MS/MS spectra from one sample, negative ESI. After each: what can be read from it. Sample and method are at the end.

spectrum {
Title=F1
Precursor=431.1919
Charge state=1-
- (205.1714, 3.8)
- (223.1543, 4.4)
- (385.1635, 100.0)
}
Best ion formula, uncertain: C20H31O10-. A better scan would help confirm this. Much of the strong signal is not assigned to this ion. tR 38.7 min. Energy setting: 35.

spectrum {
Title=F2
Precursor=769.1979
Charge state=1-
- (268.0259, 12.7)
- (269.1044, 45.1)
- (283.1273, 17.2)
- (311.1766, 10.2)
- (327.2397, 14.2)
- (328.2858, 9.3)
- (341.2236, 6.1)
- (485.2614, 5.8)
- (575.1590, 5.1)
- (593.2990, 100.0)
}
Best ion formula, uncertain: C37H37O18-. A better scan would help confirm this. Much of the strong signal is not assigned to this ion. tR 38.4 min. Energy setting: 35.

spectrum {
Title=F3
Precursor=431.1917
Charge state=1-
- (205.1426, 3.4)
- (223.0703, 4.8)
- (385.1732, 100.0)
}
Ion formula C20H31O10-; adduct and structure open. A better scan would help confirm this. Much of the strong signal is not assigned to this ion. tR 38.7 min. Energy setting: 35.

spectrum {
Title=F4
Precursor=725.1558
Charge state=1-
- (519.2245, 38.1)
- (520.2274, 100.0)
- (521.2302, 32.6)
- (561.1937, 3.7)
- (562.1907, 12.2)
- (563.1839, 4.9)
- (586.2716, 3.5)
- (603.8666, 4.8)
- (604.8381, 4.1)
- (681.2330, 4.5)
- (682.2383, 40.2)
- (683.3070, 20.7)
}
Best ion formula, uncertain: C31H33O20-. A better scan would help confirm this. Much of the strong signal is not assigned to this ion. tR 38.0 min. Energy setting: 35.

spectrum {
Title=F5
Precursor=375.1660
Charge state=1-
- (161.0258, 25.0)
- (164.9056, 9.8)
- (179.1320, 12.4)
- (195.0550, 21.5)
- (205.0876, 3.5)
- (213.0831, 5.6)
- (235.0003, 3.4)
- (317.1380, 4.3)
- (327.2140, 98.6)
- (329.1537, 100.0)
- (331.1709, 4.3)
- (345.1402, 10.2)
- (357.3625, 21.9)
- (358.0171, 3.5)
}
Ion formula C17H27O9-; adduct and structure open. A better scan would help confirm this. Much of the strong signal is not assigned to this ion. tR 37.9 min. Energy setting: 35.

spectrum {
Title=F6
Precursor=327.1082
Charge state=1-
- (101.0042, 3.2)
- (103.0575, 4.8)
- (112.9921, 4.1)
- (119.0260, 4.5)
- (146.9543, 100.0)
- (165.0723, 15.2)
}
Ion formula C15H19O8-; adduct and structure open. A better scan would help confirm this. Much of the strong signal is not assigned to this ion. tR 38.5 min. Energy setting: 35.

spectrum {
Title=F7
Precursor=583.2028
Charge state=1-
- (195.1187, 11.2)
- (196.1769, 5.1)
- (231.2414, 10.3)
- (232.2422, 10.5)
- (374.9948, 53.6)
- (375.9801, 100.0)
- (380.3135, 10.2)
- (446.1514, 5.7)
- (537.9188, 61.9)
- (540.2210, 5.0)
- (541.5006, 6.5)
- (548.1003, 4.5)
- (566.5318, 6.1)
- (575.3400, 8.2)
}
Best ion formula, uncertain: C27H35O14-. A better scan would help confirm this. Much of the strong signal is not assigned to this ion. tR 38.0 min. Energy setting: 35.

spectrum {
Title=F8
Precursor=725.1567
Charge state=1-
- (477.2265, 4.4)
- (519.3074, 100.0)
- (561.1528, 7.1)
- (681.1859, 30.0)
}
Best ion formula, uncertain: C29H32F3O18-. Another ion of the same compound would help confirm this. Much of the strong signal is not assigned to this ion. tR 38.6 min. Energy setting: 35.

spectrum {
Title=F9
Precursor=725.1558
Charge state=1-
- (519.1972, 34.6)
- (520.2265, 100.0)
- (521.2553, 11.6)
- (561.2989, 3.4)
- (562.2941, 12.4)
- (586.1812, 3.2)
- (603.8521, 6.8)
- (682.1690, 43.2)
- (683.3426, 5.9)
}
Ion formula C31H33O20-; adduct and structure open. A better scan would help confirm this. Much of the strong signal is not assigned to this ion. tR 38.1 min. Energy setting: 35.

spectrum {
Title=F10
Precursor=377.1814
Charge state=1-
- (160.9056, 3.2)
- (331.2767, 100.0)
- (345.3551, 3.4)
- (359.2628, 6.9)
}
Best ion formula, uncertain: C17H29O9-. A better scan would help confirm this. Much of the strong signal is not assigned to this ion. tR 38.5 min. Energy setting: 35.

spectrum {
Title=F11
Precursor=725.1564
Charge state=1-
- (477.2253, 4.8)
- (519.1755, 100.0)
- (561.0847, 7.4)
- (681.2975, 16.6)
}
Best ion formula, uncertain: C29H32F3O18-. Another ion of the same compound would help confirm this. tR 38.5 min. Energy setting: 35.

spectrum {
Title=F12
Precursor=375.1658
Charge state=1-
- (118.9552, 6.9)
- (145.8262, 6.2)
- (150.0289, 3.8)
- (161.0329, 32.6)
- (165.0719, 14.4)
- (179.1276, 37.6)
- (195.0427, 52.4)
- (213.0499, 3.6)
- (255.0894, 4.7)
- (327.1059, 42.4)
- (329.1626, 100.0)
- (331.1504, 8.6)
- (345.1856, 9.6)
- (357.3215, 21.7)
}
Ion formula C17H27O9-; adduct and structure open. A better scan would help confirm this. tR 37.9 min. Energy setting: 35.

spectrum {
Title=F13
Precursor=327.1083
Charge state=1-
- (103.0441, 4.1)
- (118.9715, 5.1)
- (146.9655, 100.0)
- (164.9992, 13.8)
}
Ion formula C15H19O8-; adduct and structure open. A better scan would help confirm this. Much of the strong signal is not assigned to this ion. tR 38.5 min. Energy setting: 35.

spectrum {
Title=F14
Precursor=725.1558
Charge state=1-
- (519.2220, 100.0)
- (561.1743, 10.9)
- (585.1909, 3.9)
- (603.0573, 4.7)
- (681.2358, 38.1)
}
Best ion formula, uncertain: C31H33O20-. A better scan would help confirm this. Much of the strong signal is not assigned to this ion. tR 38.0 min. Energy setting: 35.

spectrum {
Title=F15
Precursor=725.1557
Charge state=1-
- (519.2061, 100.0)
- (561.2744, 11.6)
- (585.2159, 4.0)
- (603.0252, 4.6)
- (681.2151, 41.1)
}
Best ion formula, uncertain: C31H33O20-. A better scan would help confirm this. tR 38.0 min. Energy setting: 35.

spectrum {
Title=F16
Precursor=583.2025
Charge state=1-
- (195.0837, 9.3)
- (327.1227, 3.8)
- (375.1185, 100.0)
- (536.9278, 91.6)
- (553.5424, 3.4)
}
Best ion formula, uncertain: C27H35O14-. A better scan would help confirm this. Much of the strong signal is not assigned to this ion. tR 38.3 min. Energy setting: 35.

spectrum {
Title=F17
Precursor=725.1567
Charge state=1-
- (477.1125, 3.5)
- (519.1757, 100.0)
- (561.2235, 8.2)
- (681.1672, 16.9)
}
Mass differences fit CO2 to 681.1672. Best ion formula, uncertain: C29H32F3O18-. Another ion of the same compound would help confirm this. tR 38.5 min. Energy setting: 35.

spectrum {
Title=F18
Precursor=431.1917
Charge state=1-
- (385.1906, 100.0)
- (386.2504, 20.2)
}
Best ion formula, uncertain: C20H31O10-. A better scan would help confirm this. tR 38.8 min. Energy setting: 35.

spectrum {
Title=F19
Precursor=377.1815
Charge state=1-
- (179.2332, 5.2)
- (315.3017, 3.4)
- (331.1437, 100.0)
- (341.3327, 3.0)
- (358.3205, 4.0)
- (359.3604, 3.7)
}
Best ion formula, uncertain: C17H29O9-. A better scan would help confirm this. Much of the strong signal is not assigned to this ion. tR 38.5 min. Energy setting: 35.

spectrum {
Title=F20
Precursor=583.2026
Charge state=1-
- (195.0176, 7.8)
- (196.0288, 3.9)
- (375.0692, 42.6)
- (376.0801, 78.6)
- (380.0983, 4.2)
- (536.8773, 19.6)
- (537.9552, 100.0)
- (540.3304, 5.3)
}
Best ion formula, uncertain: C27H35O14-. A better scan would help confirm this. tR 38.1 min. Energy setting: 35.

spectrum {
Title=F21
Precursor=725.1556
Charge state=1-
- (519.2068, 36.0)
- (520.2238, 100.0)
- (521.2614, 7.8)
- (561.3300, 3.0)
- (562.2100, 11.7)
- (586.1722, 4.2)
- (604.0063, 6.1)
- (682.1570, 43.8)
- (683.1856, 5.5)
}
Best ion formula, uncertain: C31H33O20-. A better scan would help confirm this. Much of the strong signal is not assigned to this ion. tR 38.2 min. Energy setting: 35.

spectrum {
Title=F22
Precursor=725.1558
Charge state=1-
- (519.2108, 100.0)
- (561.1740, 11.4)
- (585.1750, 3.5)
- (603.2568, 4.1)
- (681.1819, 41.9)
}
Ion formula C31H33O20-; adduct and structure open. A better scan would help confirm this. Much of the strong signal is not assigned to this ion. tR 38.1 min. Energy setting: 35.

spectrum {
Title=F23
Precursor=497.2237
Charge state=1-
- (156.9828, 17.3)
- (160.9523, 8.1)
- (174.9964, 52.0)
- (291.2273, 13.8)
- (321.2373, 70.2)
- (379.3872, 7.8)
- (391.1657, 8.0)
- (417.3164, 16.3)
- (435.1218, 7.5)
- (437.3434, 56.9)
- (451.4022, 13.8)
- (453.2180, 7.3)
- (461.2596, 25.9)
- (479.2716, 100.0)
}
Best ion formula, uncertain: C21H37O13-. A better scan would help confirm this. Much of the strong signal is not assigned to this ion. tR 38.4 min. Energy setting: 35.

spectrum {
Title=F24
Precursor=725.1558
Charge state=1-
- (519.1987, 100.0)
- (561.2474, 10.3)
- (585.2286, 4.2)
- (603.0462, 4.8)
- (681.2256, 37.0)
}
Best ion formula, uncertain: C31H33O20-. A better scan would help confirm this. tR 38.0 min. Energy setting: 35.

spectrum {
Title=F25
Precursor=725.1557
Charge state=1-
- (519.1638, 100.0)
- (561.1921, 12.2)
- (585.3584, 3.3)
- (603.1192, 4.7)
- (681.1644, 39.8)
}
Mass differences fit CO2 to 681.1644. Best ion formula, uncertain: C31H33O20-. A better scan would help confirm this. (p = 0.78). tR 37.9 min. Energy setting: 35.

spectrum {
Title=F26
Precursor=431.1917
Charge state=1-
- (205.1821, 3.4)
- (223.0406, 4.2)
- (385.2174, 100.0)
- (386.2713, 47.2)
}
Ion formula C20H31O10-; adduct and structure open. A better scan would help confirm this. Much of the strong signal is not assigned to this ion. tR 38.7 min. Energy setting: 35.

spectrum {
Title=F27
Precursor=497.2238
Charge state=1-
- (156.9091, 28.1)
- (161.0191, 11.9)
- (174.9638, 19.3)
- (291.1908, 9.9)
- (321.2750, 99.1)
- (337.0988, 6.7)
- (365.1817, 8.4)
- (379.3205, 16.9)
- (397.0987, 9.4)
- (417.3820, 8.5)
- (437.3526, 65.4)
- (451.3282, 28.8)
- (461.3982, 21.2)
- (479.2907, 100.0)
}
Best ion formula, uncertain: C21H37O13-. Much of the strong signal is not assigned to this ion. tR 38.5 min. Energy setting: 35.

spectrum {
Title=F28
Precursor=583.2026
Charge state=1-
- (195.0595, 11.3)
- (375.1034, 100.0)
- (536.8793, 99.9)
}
Best ion formula, uncertain: C27H35O14-. A better scan would help confirm this. Much of the strong signal is not assigned to this ion. tR 38.2 min. Energy setting: 35.

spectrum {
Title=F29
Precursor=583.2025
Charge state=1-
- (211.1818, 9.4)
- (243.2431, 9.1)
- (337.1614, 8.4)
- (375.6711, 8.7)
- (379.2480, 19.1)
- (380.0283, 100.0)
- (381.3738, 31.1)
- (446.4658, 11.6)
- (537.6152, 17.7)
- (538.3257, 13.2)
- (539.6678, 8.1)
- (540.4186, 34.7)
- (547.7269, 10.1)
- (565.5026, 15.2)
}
Best ion formula, uncertain: C27H35O14-. A better scan would help confirm this. Much of the strong signal is not assigned to this ion. tR 38.0 min. Energy setting: 35.

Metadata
Listed for the study as a whole: Petroselinum crispum, blank sample
Mass spectrometer: LTQ-FT (Thermo Fisher Scientific)
Sample metadata: organism: Petroselinum crispum; cultivar: Paramount; treatment: cultivation shelf grown; tissue: shoot
Data set: LC-MS analysis of parsley
